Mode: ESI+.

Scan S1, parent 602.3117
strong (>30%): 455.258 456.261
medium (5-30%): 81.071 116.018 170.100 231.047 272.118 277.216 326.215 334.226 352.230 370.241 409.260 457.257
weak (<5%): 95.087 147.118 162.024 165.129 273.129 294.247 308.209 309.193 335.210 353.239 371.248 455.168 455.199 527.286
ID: Best ion formula, uncertain: C28H48N3O9S+. This ion alone may not settle the call. RT = 241 s.
Peak formulas, by exact mass: m/z 81.071 C6H9+; m/z 170.100 C9H16NS+; m/z 272.118 C18H14N3+; m/z 277.216 C18H29O2+; m/z 326.215 C18H32NO2S+; m/z 352.230 C20H34NO2S+; m/z 370.241 C20H36NO3S+; m/z 455.258 C23H39N2O5S+

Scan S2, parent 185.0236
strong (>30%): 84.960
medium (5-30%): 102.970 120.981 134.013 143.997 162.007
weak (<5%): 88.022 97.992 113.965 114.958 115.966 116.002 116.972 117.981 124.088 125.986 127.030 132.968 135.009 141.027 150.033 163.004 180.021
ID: Likely calcium adduct ion: CaC5H9N2O3+. RT = 237 s

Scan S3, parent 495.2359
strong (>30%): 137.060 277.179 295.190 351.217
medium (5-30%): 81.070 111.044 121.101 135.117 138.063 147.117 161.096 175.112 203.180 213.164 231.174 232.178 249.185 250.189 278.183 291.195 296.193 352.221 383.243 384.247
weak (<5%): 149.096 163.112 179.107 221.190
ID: Small ions: 147.117 C11H15+, 135.117 C10H15+, 121.101 C9H13+, 81.070 C6H9+. RT = 244 s

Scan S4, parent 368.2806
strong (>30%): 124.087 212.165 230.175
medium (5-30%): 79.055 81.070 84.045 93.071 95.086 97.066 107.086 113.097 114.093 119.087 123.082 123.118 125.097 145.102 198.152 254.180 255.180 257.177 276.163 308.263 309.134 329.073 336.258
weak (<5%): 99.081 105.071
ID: Best ion formula, uncertain: C21H38NO4+. This ion alone may not settle the call. RT = 244 s

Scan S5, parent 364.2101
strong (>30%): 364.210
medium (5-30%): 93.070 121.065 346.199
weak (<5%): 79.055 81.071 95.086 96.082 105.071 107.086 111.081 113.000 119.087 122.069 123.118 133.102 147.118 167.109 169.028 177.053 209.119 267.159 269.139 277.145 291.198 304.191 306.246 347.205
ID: Precursor loses H2O to 346.199. Small ions: 147.118 C11H15+, 133.102 C10H13+, 111.081 C7H11O+, 107.086 C8H11+, 105.071 C8H9+, 95.086 C7H11+, 93.070 C7H9+, 81.071 C6H9+, 79.055 C6H7+. Ranked ion formulas (unconfirmed): C18H31NNaO5+ 0.30. RT = 238 s

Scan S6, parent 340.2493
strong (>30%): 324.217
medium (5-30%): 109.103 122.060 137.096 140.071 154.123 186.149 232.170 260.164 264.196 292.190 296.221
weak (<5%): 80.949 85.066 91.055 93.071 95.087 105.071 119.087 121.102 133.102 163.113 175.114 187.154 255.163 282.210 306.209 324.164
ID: Best ion formula, uncertain: C19H34NO4+. A better scan would help confirm this. RT = 237 s.
Peak formulas, by exact mass: m/z 122.060 C7H8NO+; m/z 137.096 C9H13O+; m/z 140.071 C7H10NO2+; m/z 154.123 C9H16NO+; m/z 186.149 C10H20NO2+; m/z 260.164 C16H22NO2+ loss of C3H12O2; m/z 264.196 C16H26NO2+ loss of C3H8O2; m/z 292.190 C17H26NO3+ loss of C2H8O; m/z 296.221 C17H30NO3+ loss of C2H4O; m/z 324.217 C18H30NO4+ loss of CH4

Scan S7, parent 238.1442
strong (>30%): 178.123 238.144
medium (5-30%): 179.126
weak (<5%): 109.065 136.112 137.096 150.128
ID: C13H20NO3+; most likely C13H19NO3 as [M+H]+. No structure assigned. RT = 240 s.
Peak formulas, by exact mass: m/z 109.065 C7H9O+; m/z 136.112 C9H14N+; m/z 178.123 C11H16NO+ loss of C2H4O2; m/z 238.144 precursor

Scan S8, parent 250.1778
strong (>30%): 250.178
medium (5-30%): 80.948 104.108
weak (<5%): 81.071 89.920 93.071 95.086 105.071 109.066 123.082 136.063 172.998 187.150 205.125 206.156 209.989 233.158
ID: Composition C13H25NNaO2+; not identified further. This ion alone may not settle the call. RT = 245 s

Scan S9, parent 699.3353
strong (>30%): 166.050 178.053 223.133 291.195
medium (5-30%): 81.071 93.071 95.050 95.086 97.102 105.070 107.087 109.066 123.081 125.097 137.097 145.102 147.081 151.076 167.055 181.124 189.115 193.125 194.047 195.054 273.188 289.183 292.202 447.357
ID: Small ions: 151.076 C9H11O2+, 145.102 C11H13+, 123.081 C8H11O+, 109.066 C7H9O+, 107.087 C8H11+, 105.070 C8H9+, 97.102 C7H13+, 95.086 C7H11+, 95.050 C6H7O+, 93.071 C7H9+, 81.071 C6H9+. RT = 242 s

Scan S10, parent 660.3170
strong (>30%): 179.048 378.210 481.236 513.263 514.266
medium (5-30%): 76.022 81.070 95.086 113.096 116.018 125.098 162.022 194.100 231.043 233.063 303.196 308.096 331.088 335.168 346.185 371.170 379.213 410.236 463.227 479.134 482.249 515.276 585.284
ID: Precursor loses C2H5NO2 to 585.284. Small ions: 113.096 C7H13O+, 95.086 C7H11+, 81.070 C6H9+. RT = 240 s

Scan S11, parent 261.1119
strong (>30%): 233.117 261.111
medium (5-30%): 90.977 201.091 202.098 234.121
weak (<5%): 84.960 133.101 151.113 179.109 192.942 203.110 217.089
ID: Best ion formula, uncertain: C15H17O4+. RT = 239 s.
Peak formulas, by exact mass: m/z 133.101 C10H13+; m/z 201.091 C13H13O2+ loss of C2H4O2; m/z 233.117 C14H17O3+ loss of CO; m/z 261.111 precursor

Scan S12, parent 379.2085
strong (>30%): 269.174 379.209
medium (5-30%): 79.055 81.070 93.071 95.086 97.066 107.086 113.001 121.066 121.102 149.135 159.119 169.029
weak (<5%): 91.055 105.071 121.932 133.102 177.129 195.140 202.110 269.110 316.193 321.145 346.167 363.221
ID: Best ion formula, uncertain: C19H32NaO6+. This ion alone may not settle the call. RT = 245 s.
Peak formulas, by exact mass: m/z 79.055 C6H7+; m/z 81.070 C6H9+; m/z 91.055 C7H7+; m/z 93.071 C7H9+; m/z 95.086 C7H11+; m/z 97.066 C6H9O+; m/z 105.071 C8H9+; m/z 107.086 C8H11+; m/z 121.102 C9H13+; m/z 133.102 C10H13+; m/z 269.174 C15H25O4+; m/z 379.209 precursor

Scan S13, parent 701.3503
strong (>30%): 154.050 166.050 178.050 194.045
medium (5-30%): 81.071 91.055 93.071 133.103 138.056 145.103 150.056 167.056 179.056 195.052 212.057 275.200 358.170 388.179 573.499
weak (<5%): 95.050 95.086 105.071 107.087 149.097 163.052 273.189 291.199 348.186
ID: Ranked ion formulas (unconfirmed): C40H47F2N4O5+ 0.52. Top candidate: [M+H]+ of C40H46F2N4O5. Assuming C40H47F2N4O5+: fragments: 358.170 C23H21FN3+, 348.186 C22H23FN3+, 275.200 C18H27O2+, 273.189 C13H23F2N4+, 212.057 C9H10NO5+, 178.050 C9H8NO3+, 166.050 C8H8NO3+, 163.052 C5H8FN2O3+, 154.050 C7H8NO3+, 150.056 C5H9FNO3+, 145.103 C8H14FO+, 138.056 C4H9FNO3+, 133.103 C7H14FO+, 107.087 C5H12FO+, 95.086 C7H11+, 81.071 C6H9+. RT = 236 s

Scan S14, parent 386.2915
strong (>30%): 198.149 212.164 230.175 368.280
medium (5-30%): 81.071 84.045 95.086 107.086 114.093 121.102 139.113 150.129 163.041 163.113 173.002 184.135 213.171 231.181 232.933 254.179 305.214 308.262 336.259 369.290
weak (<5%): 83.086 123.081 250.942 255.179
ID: Best ion formula, uncertain: C21H40NO5+. RT = 243 s.
Peak formulas, by exact mass: m/z 81.071 C6H9+; m/z 83.086 C6H11+; m/z 84.045 C4H6NO+; m/z 95.086 C7H11+; m/z 107.086 C8H11+; m/z 123.081 C8H11O+; m/z 198.149 C11H20NO2+; m/z 212.164 C12H22NO2+; m/z 230.175 C12H24NO3+; m/z 368.280 C21H38NO4+ loss of H2O

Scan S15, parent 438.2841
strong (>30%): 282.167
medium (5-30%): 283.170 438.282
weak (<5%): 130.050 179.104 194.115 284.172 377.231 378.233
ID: C22H41NNaO6+; most likely C22H41NO6 as [M+Na]+. No structure assigned. This ion alone may not settle the call. RT = 239 s.
Peak formulas, by exact mass: m/z 282.167 C13H25NNaO4+; m/z 377.231 C20H34NaO5+ loss of C2H7NO; m/z 438.282 precursor

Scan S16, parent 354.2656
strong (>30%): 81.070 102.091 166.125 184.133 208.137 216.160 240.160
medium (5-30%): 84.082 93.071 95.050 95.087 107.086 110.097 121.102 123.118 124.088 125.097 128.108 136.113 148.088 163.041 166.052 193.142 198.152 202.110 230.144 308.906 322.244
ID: Small ions: 136.113 C9H14N+, 128.108 C7H14NO+, 125.097 C8H13O+, 121.102 C9H13+, 110.097 C7H12N+, 107.086 C8H11+, 95.087 C7H11+, 95.050 C6H7O+, 93.071 C7H9+, 84.082 C5H10N+, 81.070 C6H9+. Ranked ion formulas (unconfirmed): C20H36NO4+ 0.45. RT = 236 s

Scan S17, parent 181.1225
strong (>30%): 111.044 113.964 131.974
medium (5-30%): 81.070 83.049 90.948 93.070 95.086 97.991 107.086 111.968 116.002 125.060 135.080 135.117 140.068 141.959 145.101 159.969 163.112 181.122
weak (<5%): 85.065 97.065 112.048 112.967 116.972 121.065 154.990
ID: C11H17O2+; most likely C11H16O2 as [M+H]+. No structure assigned. Much of the strong signal is not assigned to this ion. RT = 240 s

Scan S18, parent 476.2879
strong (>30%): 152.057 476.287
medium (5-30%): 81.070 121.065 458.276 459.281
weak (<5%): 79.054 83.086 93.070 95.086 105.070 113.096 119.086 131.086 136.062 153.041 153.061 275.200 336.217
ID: Precursor loses H2O to 458.276. Small ions: 81.070 C6H9+. RT = 241 s

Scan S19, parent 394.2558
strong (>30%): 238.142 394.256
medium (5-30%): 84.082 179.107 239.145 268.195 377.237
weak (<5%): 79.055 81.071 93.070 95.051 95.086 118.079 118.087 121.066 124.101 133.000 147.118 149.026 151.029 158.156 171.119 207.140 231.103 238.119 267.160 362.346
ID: Best ion formula, uncertain: C20H37NNaO5+. RT = 237 s.
Peak formulas, by exact mass: m/z 84.082 C5H10N+; m/z 93.070 C7H9+; m/z 179.107 C11H15O2+; m/z 238.142 C11H21NNaO3+; m/z 267.160 C15H23O4+; m/z 394.256 precursor

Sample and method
Species: Zea mays
Mass spectrometer: Q-Exactive
Study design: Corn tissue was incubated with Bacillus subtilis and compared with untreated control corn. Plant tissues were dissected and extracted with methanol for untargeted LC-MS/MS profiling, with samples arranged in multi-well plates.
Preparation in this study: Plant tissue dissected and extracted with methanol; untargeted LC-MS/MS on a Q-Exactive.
Material: corn plant tissue
Treatment: untreated control
Extract: methanol
Study: Corn-Bacillus Interaction V
Repository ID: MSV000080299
